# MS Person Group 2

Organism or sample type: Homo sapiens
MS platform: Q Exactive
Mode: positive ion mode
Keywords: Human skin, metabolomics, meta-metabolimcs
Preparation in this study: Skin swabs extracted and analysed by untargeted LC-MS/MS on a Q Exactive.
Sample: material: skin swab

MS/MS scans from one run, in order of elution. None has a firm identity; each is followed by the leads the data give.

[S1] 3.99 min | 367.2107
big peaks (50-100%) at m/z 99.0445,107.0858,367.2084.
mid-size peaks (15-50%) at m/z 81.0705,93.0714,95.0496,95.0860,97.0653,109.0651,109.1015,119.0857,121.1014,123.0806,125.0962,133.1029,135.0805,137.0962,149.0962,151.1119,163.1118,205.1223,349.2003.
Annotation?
Precursor loses H2O to 349.2003. Ranked ion formulas (unconfirmed): C20H31O6+ 0.90. If C20H31O6+: assigned ions: 349.2003 C20H29O5+, 205.1223 C13H17O2+, 163.1118 C11H15O+, 151.1119 C10H15O+, 149.0962 C10H13O+, 137.0962 C9H13O+, 135.0805 C9H11O+, 121.1014 C9H13+, 119.0857 C9H11+, 109.1015 C8H13+, 109.0651 C7H9O+, 107.0858 C8H11+, 99.0445 C5H7O2+, 97.0653 C6H9O+, 95.0860 C7H11+, 95.0496 C6H7O+, 81.0705 C6H9+.

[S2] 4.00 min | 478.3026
big peaks (50-100%) at m/z 83.0497 [C5H7O+],99.0445 [C5H7O2+],107.0859 [C8H11+],125.0962,227.1273 [C12H19O4+],245.1423 [C15H19NO2+•].
mid-size peaks (15-50%) at m/z 81.0705 [C6H9+],93.0703 [C7H9+],95.0496 [C6H7O+],95.0860 [C7H11+],101.0602 [C5H9O2+],109.0651 [C7H9O+],109.1014 [C8H13+],119.0857 [C9H11+],121.1014 [C9H13+],123.0806,127.0755 [C7H11O2+],149.0960 [C10H13O+],153.0909 [C9H13O2+],163.1114 [C11H15O+],189.1144 [C12H15NO+•],443.2687.
Which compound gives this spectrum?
Tentative composition C23H44NO9+. A better scan would help confirm this.

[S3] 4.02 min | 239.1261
big peaks (50-100%) at m/z 105.0338 [C7H5O+],163.0752,239.1253 [C11H20NaO4+ precursor].
small peaks (0-15%) at m/z 81.0704 [C6H9+],85.0653 [C5H9O+],89.0603 [C4H9O2+],93.0703 [C7H9+],95.0496 [C6H7O+],95.0859 [C7H11+],99.0444 [C5H7O2+],99.0809 [C6H11O+],106.0373,107.0859 [C8H11+],109.0651 [C7H9O+],109.1015 [C8H13+],119.0858 [C9H11+],121.1013 [C9H13+],123.0806,125.0963,133.1010 [C10H13+],153.0911 [C9H13O2+ (loss of C2H7NaO2)],164.0787.
Which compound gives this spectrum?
Likely formula C11H20O4 ([M+Na]+, ion C11H20NaO4+). This ion alone may not settle the call.

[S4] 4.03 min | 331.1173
big peaks (50-100%) at m/z 331.1173 [C18H19O6+ precursor].
mid-size peaks (15-50%) at m/z 81.0704 [C6H9+],137.0597 [C8H9O2+],149.0597 [C9H9O2+],167.0703 [C9H11O3+],203.1065 [C13H15O2+].
small peaks (0-15%) at m/z 93.0713,95.0859 [C7H11+],99.0455,107.0858 [C8H11+],109.0651 [C7H9O+],109.1027,119.0856 [C9H11+],121.1013 [C9H13+],123.0821,133.1012 [C10H13+],149.0961 [C10H13O+],159.1169 [C12H15+],183.0831,211.0752 [C14H11O2+],277.1839,288.0993 [C16H16O5+•].
What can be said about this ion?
Likely formula C18H18O6 ([M+H]+, ion C18H19O6+).

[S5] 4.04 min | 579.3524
big peaks (50-100%) at m/z 579.3522 [C32H51O9+ precursor].
mid-size peaks (15-50%) at m/z 125.0961,173.0810 [C8H13O4+].
small peaks (0-15%) at m/z 81.0705 [C6H9+],83.0497 [C5H7O+],85.0653 [C5H9O+],93.0703 [C7H9+],95.0494 [C6H7O+],95.0862 [C7H11+],97.1015 [C7H13+],99.0446 [C5H7O2+],107.0859 [C8H11+],109.0652 [C7H9O+],123.0807,149.0961 [C10H13O+],155.0700 [C8H11O3+],167.0700 [C9H11O3+],227.1274 [C12H19O4+],245.1373,345.1536 [C16H25O8+],463.2674 [C26H39O7+],561.3411 [C32H49O8+ (loss of H2O)].
Which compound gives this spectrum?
Tentative composition C32H51O9+. A better scan would help confirm this.

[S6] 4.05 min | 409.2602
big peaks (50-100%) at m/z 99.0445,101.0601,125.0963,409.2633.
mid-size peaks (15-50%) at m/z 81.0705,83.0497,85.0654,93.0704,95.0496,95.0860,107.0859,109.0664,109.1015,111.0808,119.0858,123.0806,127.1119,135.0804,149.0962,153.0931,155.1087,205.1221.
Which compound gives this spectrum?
Fragments with one fitting formula: 149.0962 C10H13O+, 135.0804 C9H11O+, 127.1119 C8H15O+, 119.0858 C9H11+, 111.0808 C7H11O+, 109.1015 C8H13+, 107.0859 C8H11+, 101.0601 C5H9O2+, 99.0445 C5H7O2+, 95.0860 C7H11+, 95.0496 C6H7O+, 93.0704 C7H9+, 85.0654 C5H9O+, 83.0497 C5H7O+, 81.0705 C6H9+. Ranked ion formulas (unconfirmed): C24H33N4O2+ 0.19. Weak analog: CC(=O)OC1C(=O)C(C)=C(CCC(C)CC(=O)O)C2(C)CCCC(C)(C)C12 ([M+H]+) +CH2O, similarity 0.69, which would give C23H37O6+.

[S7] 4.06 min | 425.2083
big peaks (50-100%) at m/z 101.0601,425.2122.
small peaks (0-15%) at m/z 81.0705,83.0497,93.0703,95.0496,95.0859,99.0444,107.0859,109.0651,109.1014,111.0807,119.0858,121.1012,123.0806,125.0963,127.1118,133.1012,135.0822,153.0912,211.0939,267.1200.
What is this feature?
Fragments with one fitting formula: 133.1012 C10H13+, 127.1118 C8H15O+, 121.1012 C9H13+, 119.0858 C9H11+, 111.0807 C7H11O+, 109.1014 C8H13+, 109.0651 C7H9O+, 107.0859 C8H11+, 101.0601 C5H9O2+, 99.0444 C5H7O2+, 95.0859 C7H11+, 95.0496 C6H7O+, 93.0703 C7H9+, 83.0497 C5H7O+, 81.0705 C6H9+.

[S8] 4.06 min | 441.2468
big peaks (50-100%) at m/z 125.0963,441.2477 [C21H38NaO8+ precursor].
mid-size peaks (15-50%) at m/z 81.0705 [C6H9+],83.0498 [C5H7O+],93.0703 [C7H9+],95.0496 [C6H7O+],95.0860 [C7H11+],97.1015 [C7H13+],99.0445 [C5H7O2+],101.0601 [C5H9O2+],105.0714,107.0859 [C8H11+],109.0651 [C7H9O+],109.1014 [C8H13+],119.0858 [C9H11+],121.1014 [C9H13+],123.0806,133.1011 [C10H13+],135.0804 [C9H11O+],143.1085,153.0909 [C9H13O2+],165.0909 [C10H13O2+].
Annotation?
Likely formula C21H38O8 ([M+Na]+, ion C21H38NaO8+). This ion alone may not settle the call.

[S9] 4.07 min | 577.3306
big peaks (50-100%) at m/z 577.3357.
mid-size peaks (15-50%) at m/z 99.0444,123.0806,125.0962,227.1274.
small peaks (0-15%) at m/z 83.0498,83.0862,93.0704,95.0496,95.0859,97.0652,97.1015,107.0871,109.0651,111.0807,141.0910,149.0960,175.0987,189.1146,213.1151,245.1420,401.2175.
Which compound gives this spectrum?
Fragments with one fitting formula: 141.0910 C8H13O2+, 111.0807 C7H11O+, 109.0651 C7H9O+, 99.0444 C5H7O2+, 97.1015 C7H13+, 97.0652 C6H9O+, 95.0859 C7H11+, 95.0496 C6H7O+, 93.0704 C7H9+, 83.0862 C6H11+, 83.0498 C5H7O+.

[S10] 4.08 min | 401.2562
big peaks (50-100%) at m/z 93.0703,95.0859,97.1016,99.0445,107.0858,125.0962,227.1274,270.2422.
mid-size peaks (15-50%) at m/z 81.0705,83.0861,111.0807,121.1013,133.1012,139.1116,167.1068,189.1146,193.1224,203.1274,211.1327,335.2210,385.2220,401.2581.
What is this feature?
Fragments with one fitting formula: 133.1012 C10H13+, 121.1013 C9H13+, 111.0807 C7H11O+, 107.0858 C8H11+, 99.0445 C5H7O2+, 97.1016 C7H13+, 95.0859 C7H11+, 93.0703 C7H9+, 83.0861 C6H11+, 81.0705 C6H9+.

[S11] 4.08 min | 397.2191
big peaks (50-100%) at m/z 97.1016 [C7H13+],125.0963,189.1121 [C9H17O4+],227.1275 [C12H19O4+].
mid-size peaks (15-50%) at m/z 79.0548 [C6H7+],81.0705 [C6H9+],83.0861 [C6H11+],93.0704 [C7H9+],95.0860 [C7H11+],99.0445 [C5H7O2+],107.0858 [C8H11+],109.0651 [C7H9O+],109.1015 [C8H13+],123.0806,135.0805 [C9H11O+],153.0910 [C9H13O2+],171.1018 [C9H15O3+],209.1174 [C12H17O3+],245.1423.
small peaks (0-15%) at m/z 95.0497 [C6H7O+],111.0808 [C7H11O+],175.0415.
Annotation?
Tentative composition C19H34NaO7+. This ion alone may not settle the call.

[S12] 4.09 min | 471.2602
big peaks (50-100%) at m/z 107.0858 [C8H11+],125.0963,163.1118 [C11H15O+],181.1222 [C11H17O2+],227.1275 [C12H19O4+].
mid-size peaks (15-50%) at m/z 81.0704 [C6H9+],93.0704 [C7H9+],95.0495 [C6H7O+],95.0860 [C7H11+],97.1016 [C7H13+],99.0445 [C5H7O2+],109.0651 [C7H9O+],109.1015 [C8H13+],111.0807 [C7H11O+],121.1014 [C9H13+],123.0821,133.1013 [C10H13+],149.0981,189.1145,191.1065 [C12H15O2+],245.0692,471.2667.
What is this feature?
Tentative composition C24H39O9+.

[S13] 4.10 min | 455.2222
big peaks (50-100%) at m/z 455.2244 [C21H36NaO9+ precursor].
small peaks (0-15%) at m/z 81.0705 [C6H9+],93.0704 [C7H9+],95.0496 [C6H7O+],95.0859 [C7H11+],97.1017 [C7H13+],99.0445 [C5H7O2+],102.0918,107.0859 [C8H11+],109.0651 [C7H9O+],109.1014 [C8H13+],111.0820,119.0857 [C9H11+],121.1014 [C9H13+],123.0806,125.0962,127.0755 [C7H11O2+],133.1030,149.0960 [C10H13O+],153.0932,165.0911 [C10H13O2+],183.1039.
Best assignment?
Tentative composition C21H36NaO9+.

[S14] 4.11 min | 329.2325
big peaks (50-100%) at m/z 139.1116 [C9H15O+],157.1223 [C9H17O2+],293.2107 [C18H29O3+ (loss of 2 H2O)].
mid-size peaks (15-50%) at m/z 81.0705 [C6H9+],83.0861 [C6H11+],93.0703 [C7H9+],95.0496 [C6H7O+],95.0860 [C7H11+],97.1016 [C7H13+],99.0809 [C6H11O+],107.0859 [C8H11+],109.1015 [C8H13+],121.1013 [C9H13+],125.0962,151.1117 [C10H15O+],155.1065 [C9H15O2+],173.1195,193.1223,211.1326 [C12H19O3+],277.2206,294.2140,295.2313.
Best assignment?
Likely formula C18H32O5 ([M+H]+, ion C18H33O5+).

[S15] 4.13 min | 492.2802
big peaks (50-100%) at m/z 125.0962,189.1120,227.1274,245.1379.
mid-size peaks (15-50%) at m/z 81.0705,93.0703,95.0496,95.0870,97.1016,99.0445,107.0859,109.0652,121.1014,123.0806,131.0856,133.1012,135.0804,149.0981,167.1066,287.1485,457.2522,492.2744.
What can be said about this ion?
Ranked ion formulas (unconfirmed): C23H42NO10+ 0.77. If right, neutral C23H38O10, [M+NH4]+. If C23H42NO10+: main product ions: 287.1485 C14H23O6+, 245.1379 C12H21O5+, 227.1274 C12H19O4+, 189.1120 C9H17O4+, 167.1066 C10H15O2+, 135.0804 C9H11O+, 133.1012 C10H13+, 131.0856 C10H11+, 121.1014 C9H13+, 109.0652 C7H9O+, 107.0859 C8H11+, 99.0445 C5H7O2+, 97.1016 C7H13+, 95.0496 C6H7O+, 93.0703 C7H9+, 81.0705 C6H9+.
